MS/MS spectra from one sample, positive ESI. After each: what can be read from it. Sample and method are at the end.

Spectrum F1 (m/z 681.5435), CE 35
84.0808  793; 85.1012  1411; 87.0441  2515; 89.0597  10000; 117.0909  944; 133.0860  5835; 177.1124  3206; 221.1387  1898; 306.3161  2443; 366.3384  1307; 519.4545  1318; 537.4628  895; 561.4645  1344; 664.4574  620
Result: Tentative composition C39H73N2O7+. This ion alone may not settle the call. Estimated probability 0.59. The spectrum may be mixed. RT = 4.5 min.
Fragment ions: 561.4645 C34H61N2O4+; 537.4628 C32H61N2O4+; 519.4545 C32H59N2O3+; 366.3384 C23H44NO2+; 306.3161 C21H40N+; 117.0909 C6H13O2+; 87.0441 C4H7O2+; 85.1012 C6H13+; 84.0808 C5H10N+

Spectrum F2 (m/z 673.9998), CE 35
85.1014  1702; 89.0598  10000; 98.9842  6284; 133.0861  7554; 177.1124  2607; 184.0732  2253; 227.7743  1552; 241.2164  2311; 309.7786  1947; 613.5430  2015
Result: Small ions: 89.0598 C4H9O2+, 85.1014 C6H13+. The spectrum may be mixed. RT = 4.5 min

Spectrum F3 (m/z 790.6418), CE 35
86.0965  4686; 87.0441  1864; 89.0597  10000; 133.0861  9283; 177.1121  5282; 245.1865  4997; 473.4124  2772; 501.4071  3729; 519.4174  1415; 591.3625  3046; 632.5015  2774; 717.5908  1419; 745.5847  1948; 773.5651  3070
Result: Small ions: 89.0597 C4H9O2+, 87.0441 C4H7O2+, 86.0965 C5H12N+. The spectrum may be mixed. RT = 4.5 min

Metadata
Source: Homo sapiens
MS platform: Obitrap ID-X Tribrid
Clinical group: deceased body donor
Decomposition stage: Skeletonised
Method: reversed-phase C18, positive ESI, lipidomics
Time: 219 days post-mortem
Material: tibial bone
Title: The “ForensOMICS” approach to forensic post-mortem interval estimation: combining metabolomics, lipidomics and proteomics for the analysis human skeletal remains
